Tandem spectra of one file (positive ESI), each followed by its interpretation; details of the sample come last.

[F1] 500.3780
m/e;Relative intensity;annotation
57.0338;5;C3H5O+
59.0487;61;C3H7O+
99.0800;7;C6H11O+
101.0954;6;C6H13O+
115.0748;17;C6H11O2+
117.0905;100;C6H13O2+
157.1227;5;
175.1324;32;C9H19O3+
233.1735;9;C12H25O4+
-> [M+NH4]+ of C24H50O9, probably PPG (8), CC(O)COC(C)COC(C)COC(C)COC(C)COC(C)COC(C)COC(C)CO. Likely class: Organooxygen compounds. (p = 0.71). Observed at 436 s.
Ranked candidates for C24H50O9 [M+NH4]+: PPG (8), CC(O)COC(C)COC(C)COC(C)COC(C)COC(C)COC(C)COC(C)CO: 71%; CC(O)COC(C)COC(C)COC(C)COCC(C)OCC(C)OCC(C)OCC(C)O: 6%; none of these: 23%

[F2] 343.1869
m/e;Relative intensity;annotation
55.0538;9;C4H7+
57.0695;26;C4H9+
59.0487;3;
83.0850;33;C6H11+
89.0592;9;C4H9O2+
98.9836;46;H4O4P+
101.0955;41;C6H13O+
116.9942;3;
124.9992;24;C2H6O4P+
142.1222;3;
143.0098;100;C2H8O5P+
145.1219;3;
169.0254;7;C4H10O5P+ (loss of C10H22O2)
187.0358;14;C4H12O6P+ (loss of C10H20O)
199.0721;32;C6H16O5P+ (loss of C8H16O2)
243.0982;57;C8H20O6P+ (loss of C6H12O)
244.1020;3;
255.1699;2;
325.2111;13;
-> Tentatively bis(2-butoxyethyl) 2-hydroxyethyl phosphate, CCCCOCCOP(=O)(OCCO)OCCOCCCC or a related isomer (C14H31O7P, [M+H]+). Likely class: Organic phosphoric acids and derivatives. (p = 0.52). Observed at 436 s.
Ranked candidates for C14H31O7P [M+H]+: bis(2-butoxyethyl) 2-hydroxyethyl phosphate, CCCCOCCOP(=O)(OCCO)OCCOCCCC: 39%; CCCCOCCOCCOP(=O)(O)OCCOCCCC (in silico): 4%; none of these: 57%

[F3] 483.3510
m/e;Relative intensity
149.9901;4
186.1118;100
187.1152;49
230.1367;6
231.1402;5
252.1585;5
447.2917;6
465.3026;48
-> The ion is C24H51O9+. A better scan would help confirm this. Much of the strong signal is not assigned to this ion. Observed at 437 s.

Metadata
Source given for the study: environmental samples
Acquired on: LTQ Orbitrap Elite
Material: sea spray aerosol on filter
Project: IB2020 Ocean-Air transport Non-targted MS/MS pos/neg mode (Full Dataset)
Tags: Non-targted MS/MS, DOM, Aerosols, Anthropogenic pollution
